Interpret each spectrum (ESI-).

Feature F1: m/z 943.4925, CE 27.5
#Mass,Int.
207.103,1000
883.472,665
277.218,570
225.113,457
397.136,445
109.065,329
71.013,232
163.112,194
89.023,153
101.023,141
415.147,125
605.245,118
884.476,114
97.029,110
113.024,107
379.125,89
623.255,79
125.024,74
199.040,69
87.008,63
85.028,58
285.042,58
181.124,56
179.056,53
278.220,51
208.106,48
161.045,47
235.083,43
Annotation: Mass differences fit C2H4O2 to 883.472. Peaks explained: 883.472 C45H71O17-, 277.218 C18H29O2-, 225.113 C12H17O4-, 207.103 C12H15O3-. Tentative composition C47H75O19-.

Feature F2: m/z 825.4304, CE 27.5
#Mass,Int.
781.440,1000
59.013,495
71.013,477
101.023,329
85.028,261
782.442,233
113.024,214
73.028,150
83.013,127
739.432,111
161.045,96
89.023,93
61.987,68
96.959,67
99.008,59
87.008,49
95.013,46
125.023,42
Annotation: Mass differences fit CO2 to 781.440, C3H2O3 to 739.432. C42H65O16-; most likely C42H66O16 as [M-H]-. No structure assigned.

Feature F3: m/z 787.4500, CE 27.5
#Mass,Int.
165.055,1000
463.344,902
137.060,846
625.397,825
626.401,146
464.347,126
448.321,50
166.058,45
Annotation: Mass differences fit C6H10O5 to 625.397, C12H20O10 to 463.344. Formula: undetermined. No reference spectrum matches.

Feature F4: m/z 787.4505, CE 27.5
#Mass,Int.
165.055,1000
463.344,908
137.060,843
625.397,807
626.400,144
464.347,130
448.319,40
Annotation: Mass differences fit C6H10O5 to 625.397, C12H20O10 to 463.344. Formula: undetermined. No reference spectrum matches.

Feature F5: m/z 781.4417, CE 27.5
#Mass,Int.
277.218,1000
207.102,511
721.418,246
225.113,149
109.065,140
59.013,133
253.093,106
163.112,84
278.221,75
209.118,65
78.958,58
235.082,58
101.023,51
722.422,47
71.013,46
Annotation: Tentative composition C41H65O14-.

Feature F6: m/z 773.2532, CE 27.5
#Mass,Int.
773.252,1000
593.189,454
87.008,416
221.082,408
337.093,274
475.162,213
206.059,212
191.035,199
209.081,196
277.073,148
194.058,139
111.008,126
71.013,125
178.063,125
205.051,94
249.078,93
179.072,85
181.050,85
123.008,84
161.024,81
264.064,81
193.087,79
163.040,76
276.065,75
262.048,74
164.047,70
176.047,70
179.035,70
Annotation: Mass differences fit C6H12O6 to 593.189. Formula: undetermined. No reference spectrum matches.

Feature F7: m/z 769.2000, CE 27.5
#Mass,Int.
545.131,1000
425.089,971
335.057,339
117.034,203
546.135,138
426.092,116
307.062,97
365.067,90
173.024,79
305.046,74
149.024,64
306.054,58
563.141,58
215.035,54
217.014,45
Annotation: [M-H]- of C37H38O18; a weak lead is COc1cc(C=CC(=O)OC2C(c3c(O)c(C4OC(CO)C(O)C(O)C4O)c(O)c4c(=O)cc(-c5ccc(O)cc5)oc34)OCC(O)C2O)cc(OC)c1O or something close to it. Likely class: Flavonoids.
Possible structures for C37H38O18 [M-H]- (probability): COc1cc(C=CC(=O)OC2C(c3c(O)c(C4OC(CO)C(O)C(O)C4O)c(O)c4c(=O)cc(-c5ccc(O)cc5)oc34)OCC(O)C2O)cc(OC)c1O 0.06 | COc1cc(C=CC(=O)OC2C(c3c(O)c(C4OCC(O)C(O)C4O)c(O)c4c(=O)cc(-c5ccc(O)cc5)oc34)OC(CO)C(O)C2O)cc(OC)c1O 0.05 | something else 0.89

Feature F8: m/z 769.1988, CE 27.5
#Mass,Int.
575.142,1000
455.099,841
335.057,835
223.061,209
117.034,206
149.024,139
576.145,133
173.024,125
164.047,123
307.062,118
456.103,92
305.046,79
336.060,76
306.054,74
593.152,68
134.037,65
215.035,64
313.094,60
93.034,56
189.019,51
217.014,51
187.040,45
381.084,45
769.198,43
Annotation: [M-H]- of C37H38O18; a weak lead is COc1cc(C=CC(=O)OC2C(c3c(O)c(C4OC(CO)C(O)C(O)C4O)c4oc(-c5ccc(O)cc5)cc(=O)c4c3O)OC(CO)C(O)C2O)ccc1O or something close to it. Likely class: Flavonoids.
Possible structures for C37H38O18 [M-H]- (probability): COc1cc(C=CC(=O)OC2C(c3c(O)c(C4OC(CO)C(O)C(O)C4O)c4oc(-c5ccc(O)cc5)cc(=O)c4c3O)OC(CO)C(O)C2O)ccc1O 0.07 | Apigenin 6-C-(2-O-feruloyl)glucoside 8-C-glucoside, COc1cc(C=CC(=O)OC2C(c3c(O)c(C4OC(CO)C(O)C(O)C4O)c(O)c4c(=O)cc(-c5ccc(O)cc5)oc34)OC(CO)C(O)C2O)ccc1O 0.05 | something else 0.88

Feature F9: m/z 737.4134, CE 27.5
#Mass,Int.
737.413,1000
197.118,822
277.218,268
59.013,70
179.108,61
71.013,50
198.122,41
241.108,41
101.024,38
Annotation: C39H61O13-; most likely C39H62O13 as [M-H]-. No structure assigned.

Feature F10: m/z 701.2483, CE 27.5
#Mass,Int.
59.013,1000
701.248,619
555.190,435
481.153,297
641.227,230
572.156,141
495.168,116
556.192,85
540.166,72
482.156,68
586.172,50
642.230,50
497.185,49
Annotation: Mass differences fit C2H4O2 to 641.227, C6H10O4 to 555.190. Tentative formulas, best first: C33H38FN4O12- 0.88. If right, neutral C33H39FN4O12, [M-H]-. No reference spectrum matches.

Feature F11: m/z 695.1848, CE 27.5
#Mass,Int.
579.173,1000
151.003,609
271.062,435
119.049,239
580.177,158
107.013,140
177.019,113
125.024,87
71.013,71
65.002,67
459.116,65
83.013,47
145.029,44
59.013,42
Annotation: C31H35O18-; most likely C31H36O18 as [M-H]-. No structure assigned.

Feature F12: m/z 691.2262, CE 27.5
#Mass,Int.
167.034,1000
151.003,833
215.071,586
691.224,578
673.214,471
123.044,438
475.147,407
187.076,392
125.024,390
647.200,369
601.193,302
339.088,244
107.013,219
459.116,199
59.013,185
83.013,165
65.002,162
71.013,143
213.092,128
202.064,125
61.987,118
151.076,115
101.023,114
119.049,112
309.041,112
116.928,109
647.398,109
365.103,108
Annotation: Tentative formulas, best first: C34H35N4O12- 0.09. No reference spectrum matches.

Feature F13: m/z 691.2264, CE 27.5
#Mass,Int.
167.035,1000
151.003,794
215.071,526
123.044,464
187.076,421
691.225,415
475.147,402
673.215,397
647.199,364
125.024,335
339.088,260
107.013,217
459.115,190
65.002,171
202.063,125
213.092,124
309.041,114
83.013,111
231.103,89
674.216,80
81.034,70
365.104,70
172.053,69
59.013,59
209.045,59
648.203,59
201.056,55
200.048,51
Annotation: Mass differences fit H2O to 673.215. Tentative formulas, best first: C34H35N4O12- 0.08. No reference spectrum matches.

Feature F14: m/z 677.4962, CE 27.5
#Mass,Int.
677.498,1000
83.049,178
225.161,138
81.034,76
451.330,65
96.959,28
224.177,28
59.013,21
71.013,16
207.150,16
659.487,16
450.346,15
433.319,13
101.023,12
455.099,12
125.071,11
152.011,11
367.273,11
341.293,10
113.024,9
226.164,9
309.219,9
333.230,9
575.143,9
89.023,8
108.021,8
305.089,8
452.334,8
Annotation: Peaks explained: 659.487 C36H63N6O5-, 451.330 C24H43N4O4-, 450.346 C24H44N5O3-, 225.161 C12H21N2O2-, 224.177 C12H22N3O-, 207.150 C12H19N2O-. Tentative composition C36H65N6O6-.

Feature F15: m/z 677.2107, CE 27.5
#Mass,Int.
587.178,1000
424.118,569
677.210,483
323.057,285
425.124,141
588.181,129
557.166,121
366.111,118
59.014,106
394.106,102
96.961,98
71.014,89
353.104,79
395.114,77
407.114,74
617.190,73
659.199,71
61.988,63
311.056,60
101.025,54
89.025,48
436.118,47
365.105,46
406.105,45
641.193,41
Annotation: Low-mass fragments fit 71.014 C3H3O2-, 59.014 C2H3O2-. Formula: undetermined. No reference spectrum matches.

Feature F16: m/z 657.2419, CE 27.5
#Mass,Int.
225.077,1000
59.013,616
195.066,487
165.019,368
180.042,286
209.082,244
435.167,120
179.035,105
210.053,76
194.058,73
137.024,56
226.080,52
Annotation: Assigned ions: 435.167 C22H27O9-, 225.077 C11H13O5-, 209.082 C11H13O4-, 195.066 C10H11O4-, 179.035 C9H7O4-, 165.019 C8H5O4-. [M+CH3COO]- of C28H38O14; a weak lead is COc1cc(C=CCO)cc(OC)c1OC(CO)C(O)c1cc(OC)c(OC2OC(CO)C(O)C(O)C2O)c(OC)c1 or something close to it.
Possible structures for C28H38O14 [M+CH3COO]- (probability): COc1cc(C=CCO)cc(OC)c1OC(CO)C(O)c1cc(OC)c(OC2OC(CO)C(O)C(O)C2O)c(OC)c1 0.20 | something else 0.80

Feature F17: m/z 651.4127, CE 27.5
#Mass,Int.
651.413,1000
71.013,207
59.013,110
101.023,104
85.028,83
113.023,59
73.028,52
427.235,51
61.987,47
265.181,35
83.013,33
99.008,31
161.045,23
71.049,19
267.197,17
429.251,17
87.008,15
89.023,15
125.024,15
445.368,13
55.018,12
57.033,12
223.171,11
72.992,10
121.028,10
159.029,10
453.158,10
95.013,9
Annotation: Tentative composition C36H59O10-.

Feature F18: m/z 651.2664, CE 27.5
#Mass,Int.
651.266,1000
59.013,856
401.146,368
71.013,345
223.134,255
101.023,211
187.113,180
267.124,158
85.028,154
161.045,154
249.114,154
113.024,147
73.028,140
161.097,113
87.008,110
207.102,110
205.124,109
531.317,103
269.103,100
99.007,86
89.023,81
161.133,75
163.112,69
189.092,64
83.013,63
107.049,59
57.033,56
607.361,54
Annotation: Tentative composition C32H43O14-.

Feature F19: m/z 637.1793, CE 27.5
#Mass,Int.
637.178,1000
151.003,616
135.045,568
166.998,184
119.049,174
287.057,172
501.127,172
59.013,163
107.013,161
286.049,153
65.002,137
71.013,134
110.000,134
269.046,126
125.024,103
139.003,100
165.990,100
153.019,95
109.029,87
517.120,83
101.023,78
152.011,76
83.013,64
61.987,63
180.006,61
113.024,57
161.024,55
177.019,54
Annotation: Main product ions: 287.057 C15H11O6-, 135.045 C8H7O2-, 119.049 C8H7O-. Tentative composition C29H33O16-.

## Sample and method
Source given for the study: Ormosia hosiei
Acquired on: Q Exactive
Project: Reference metabolome of Ormosia hosiei, several tissues, redundant spectra removed
